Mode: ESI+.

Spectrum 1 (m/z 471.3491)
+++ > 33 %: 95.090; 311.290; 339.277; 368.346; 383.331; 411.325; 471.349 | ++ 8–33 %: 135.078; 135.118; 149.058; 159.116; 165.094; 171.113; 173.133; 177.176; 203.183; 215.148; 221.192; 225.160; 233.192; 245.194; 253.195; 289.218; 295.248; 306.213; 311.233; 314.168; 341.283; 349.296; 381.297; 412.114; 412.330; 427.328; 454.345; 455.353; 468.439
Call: Composition C30H47O4+; not identified further. A better scan would help confirm this. Some main peaks are unassigned, so the spectrum may be mixed. Elutes at 7.4 min.

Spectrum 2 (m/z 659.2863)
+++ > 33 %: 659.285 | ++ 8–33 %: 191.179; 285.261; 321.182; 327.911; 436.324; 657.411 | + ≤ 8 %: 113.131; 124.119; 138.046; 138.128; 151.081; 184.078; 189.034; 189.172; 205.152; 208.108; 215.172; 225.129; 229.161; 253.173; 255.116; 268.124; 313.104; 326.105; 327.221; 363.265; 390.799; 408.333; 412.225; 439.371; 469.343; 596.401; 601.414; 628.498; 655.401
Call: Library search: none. No formula scored well. Fragments with one fitting formula: 138.128 C9H16N+, 113.131 C8H17+. Elutes at 7.6 min.

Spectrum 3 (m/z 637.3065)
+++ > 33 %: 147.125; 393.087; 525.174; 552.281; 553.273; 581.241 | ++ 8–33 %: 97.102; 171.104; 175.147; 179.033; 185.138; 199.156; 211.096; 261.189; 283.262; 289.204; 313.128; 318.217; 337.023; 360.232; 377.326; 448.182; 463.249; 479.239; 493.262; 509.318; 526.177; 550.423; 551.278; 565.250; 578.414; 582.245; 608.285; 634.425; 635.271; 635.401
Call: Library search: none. No formula scored well. Losses from the precursor: C4H8 to 581.241. Fragments with one fitting formula: 147.125 C5H15N4O+, 97.102 C7H13+. Elutes at 7.6 min.

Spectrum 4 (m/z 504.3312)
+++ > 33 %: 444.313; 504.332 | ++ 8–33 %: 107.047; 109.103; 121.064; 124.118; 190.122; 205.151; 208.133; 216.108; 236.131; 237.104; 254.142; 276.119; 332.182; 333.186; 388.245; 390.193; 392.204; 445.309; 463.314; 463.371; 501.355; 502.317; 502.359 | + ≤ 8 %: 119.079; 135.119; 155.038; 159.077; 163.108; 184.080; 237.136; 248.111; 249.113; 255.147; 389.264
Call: Ion formula probably C29H46NO6+. Elutes at 7.6 min.

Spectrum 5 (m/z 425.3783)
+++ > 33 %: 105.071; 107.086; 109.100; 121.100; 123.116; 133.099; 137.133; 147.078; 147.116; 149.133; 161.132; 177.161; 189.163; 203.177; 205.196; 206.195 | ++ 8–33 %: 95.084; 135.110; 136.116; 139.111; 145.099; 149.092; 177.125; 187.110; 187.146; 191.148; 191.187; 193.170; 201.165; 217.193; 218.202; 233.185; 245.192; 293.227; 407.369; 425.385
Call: Composition C30H49O+; not identified further. (p = 0.99). Elutes at 7.6 min.
Possible structures for C30H48O [M+H]+ (probability): Urs-12-en-3-one, CC1CCC2(C)CCC3(C)C(=CCC4C5(C)CCC(=O)C(C)(C)C5CCC43C)C2C1C: 0.06; Hancolupenone, CC(C)C1CCC2(C)CCC3(C)C4CCC5C(C)(C)C(=O)CCC5(C)C4=CCC3(C)C12: 0.04; Olean-12-en-3-one, CC1(C)CCC2(C)CCC3(C)C(=CCC4C5(C)CCC(=O)C(C)(C)C5CCC43C)C2C1: 0.03; C=C(C)C1CCC2(C)C1CCC1(C)C2CCC2C3(C)CCC(=O)C(C)(C)C3CCC21C: 0.03; something else: 0.84
Peak assignments: 95.084 C7H11+; 107.086 C8H11+; 109.100 C8H13+; 121.100 C9H13+; 123.116 C9H15+; 137.133 C10H17+; 139.111 C9H15O+; 147.116 C11H15+; 149.133 C11H17+; 161.132 C12H17+; 187.110 C13H15O+; 189.163 C14H21+; 201.165 C15H21+; 217.193 C16H25+; 407.369 C30H47+ (H2O lost)

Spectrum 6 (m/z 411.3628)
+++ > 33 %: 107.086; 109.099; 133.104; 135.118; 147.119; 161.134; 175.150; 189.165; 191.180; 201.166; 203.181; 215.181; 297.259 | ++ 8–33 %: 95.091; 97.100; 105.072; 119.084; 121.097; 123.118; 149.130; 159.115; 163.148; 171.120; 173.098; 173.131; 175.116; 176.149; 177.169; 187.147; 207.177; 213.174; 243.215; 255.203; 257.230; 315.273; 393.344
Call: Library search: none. No formula scored well. Fragments with one fitting formula: 163.148 C12H19+, 123.118 C9H15+, 107.086 C8H11+, 97.100 C7H13+. Elutes at 7.7 min.

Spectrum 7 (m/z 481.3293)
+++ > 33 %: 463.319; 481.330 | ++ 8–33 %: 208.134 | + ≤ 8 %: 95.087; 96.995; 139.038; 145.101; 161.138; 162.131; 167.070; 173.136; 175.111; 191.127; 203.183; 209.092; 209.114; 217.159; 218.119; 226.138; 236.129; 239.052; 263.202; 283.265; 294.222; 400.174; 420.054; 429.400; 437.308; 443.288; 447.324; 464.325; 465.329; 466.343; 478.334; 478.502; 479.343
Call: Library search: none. Formula candidates: C26H45N2O6+ (score 0.20, explains 58%). Losses from the precursor: H2O to 463.319. Fragments with one fitting formula: 145.101 C11H13+. Elutes at 7.7 min.

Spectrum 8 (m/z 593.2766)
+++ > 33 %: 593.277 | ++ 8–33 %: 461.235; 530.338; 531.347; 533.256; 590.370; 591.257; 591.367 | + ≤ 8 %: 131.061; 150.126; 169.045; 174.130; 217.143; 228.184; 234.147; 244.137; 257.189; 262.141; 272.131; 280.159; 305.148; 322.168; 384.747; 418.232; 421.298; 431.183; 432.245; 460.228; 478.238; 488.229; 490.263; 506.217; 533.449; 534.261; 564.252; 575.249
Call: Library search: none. No formula scored well. Losses from the precursor: C2H4O2 to 533.256, C5H8O4 to 461.235. Elutes at 7.7 min.

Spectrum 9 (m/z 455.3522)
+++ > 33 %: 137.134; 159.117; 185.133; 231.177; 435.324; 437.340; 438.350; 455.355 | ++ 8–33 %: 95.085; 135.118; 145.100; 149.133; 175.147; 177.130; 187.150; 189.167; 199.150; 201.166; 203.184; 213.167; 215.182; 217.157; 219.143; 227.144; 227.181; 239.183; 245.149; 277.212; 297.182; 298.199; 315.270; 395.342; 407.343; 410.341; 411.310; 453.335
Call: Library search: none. No formula scored well. Losses from the precursor: H2O to 437.340. Fragments with one fitting formula: 159.117 C12H15+, 149.133 C11H17+, 95.085 C7H11+. Elutes at 7.8 min.

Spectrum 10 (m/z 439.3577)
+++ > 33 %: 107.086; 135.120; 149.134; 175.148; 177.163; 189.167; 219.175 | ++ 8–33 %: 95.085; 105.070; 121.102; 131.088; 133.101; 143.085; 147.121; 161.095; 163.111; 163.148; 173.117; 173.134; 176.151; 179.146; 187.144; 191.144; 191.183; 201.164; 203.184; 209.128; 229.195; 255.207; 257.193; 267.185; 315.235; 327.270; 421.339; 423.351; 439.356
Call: Composition C30H47O2+; not identified further. Elutes at 7.8 min.

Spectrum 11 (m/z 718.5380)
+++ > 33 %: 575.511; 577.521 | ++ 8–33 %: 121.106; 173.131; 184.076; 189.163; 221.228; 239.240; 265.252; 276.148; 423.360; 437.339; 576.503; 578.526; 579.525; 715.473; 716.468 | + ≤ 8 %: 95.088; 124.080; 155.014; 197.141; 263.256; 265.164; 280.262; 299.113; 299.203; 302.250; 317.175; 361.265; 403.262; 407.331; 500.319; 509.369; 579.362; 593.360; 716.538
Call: Composition C39H77NO8P+; not identified further. Elutes at 7.9 min.

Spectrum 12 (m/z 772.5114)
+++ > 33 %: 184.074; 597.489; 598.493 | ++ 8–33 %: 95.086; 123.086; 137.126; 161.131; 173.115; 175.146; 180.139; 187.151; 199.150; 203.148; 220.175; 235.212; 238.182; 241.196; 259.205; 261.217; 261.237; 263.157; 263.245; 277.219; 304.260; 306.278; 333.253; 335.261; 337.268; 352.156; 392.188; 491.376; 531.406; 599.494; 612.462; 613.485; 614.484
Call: A weak lead: PS 35:3, C41H74NO10P, [M+H]+. (p = 0.67). Elutes at 7.9 min.
Peak assignments: 95.086 C7H11+; 161.131 C12H17+; 180.139 C11H18NO+; 241.196 C18H25+; 259.205 C18H27O+; 306.278 C20H36NO+; 333.253 C18H38O3P+; 491.376 C30H51O5+; 531.406 C33H55O5+; 597.489 C39H65O4+ (C2H10NO6P lost); 598.493 C35H69NO4P+ (C6H6O6 lost); 613.485 C39H65O5+ (C2H10NO5P lost); 614.484 C35H69NO5P+ (C6H6O5 lost)

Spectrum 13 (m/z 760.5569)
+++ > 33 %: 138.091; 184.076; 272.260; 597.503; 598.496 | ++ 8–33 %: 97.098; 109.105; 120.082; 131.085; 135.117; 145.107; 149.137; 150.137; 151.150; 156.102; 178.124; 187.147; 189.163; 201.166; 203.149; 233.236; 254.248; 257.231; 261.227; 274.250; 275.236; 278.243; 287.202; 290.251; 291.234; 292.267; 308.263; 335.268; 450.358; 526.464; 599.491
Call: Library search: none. No formula scored well. Fragments with one fitting formula: 135.117 C10H15+, 131.085 C10H11+, 120.082 C8H10N+. Often a marker: 120.082 (phenylalanine immonium); isomers are possible. Elutes at 7.9 min.

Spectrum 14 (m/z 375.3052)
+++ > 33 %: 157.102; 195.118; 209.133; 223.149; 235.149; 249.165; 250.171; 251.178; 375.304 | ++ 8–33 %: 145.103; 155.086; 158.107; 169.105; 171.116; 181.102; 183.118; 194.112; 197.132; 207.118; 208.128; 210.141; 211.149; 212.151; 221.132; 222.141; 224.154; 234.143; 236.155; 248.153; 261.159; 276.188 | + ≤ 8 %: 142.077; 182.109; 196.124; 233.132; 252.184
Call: Ion formula probably C28H39+. Another ion of the same compound would help confirm this. (p = 0.76). Elutes at 8.0 min.
Peak assignments: 155.086 C12H11+; 157.102 C12H13+; 171.116 C13H15+; 181.102 C14H13+ (C14H26 lost); 183.118 C14H15+ (C14H24 lost); 195.118 C15H15+ (C13H24 lost); 197.132 C15H17+ (C13H22 lost); 209.133 C16H17+ (C12H22 lost); 211.149 C16H19+ (C12H20 lost); 221.132 C17H17+ (C11H22 lost); 223.149 C17H19+ (C11H20 lost); 233.132 C18H17+ (C10H22 lost); 235.149 C18H19+ (C10H20 lost); 251.178 C19H23+ (C9H16 lost); 375.304 precursor

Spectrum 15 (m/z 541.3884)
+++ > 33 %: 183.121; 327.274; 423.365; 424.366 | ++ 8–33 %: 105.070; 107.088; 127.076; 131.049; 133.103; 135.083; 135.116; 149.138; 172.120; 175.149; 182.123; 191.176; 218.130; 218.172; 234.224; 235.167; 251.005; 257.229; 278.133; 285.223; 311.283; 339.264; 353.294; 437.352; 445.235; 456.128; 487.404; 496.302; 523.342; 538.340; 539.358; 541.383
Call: Ion formula probably C34H53O5+. Some main peaks are unassigned, so the spectrum may be mixed. Elutes at 8.1 min.

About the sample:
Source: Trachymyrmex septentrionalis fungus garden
Mass spectrometer: maXis
Study design: Fungus gardens of the ant Trachymyrmex septentrionalis were extracted and profiled by LC-MS/MS for metabolomics. Samples are numbered fungus garden extracts with no explicit treatment groups, alongside methanol blanks and standard mixes.
Method: C18 UHPLC, maXis Q-TOF ESI
Material: fungus garden
Extract: DCM:MeOH 2:1
Study: 20180213 NSF FGA metadata MassIVE
MassIVE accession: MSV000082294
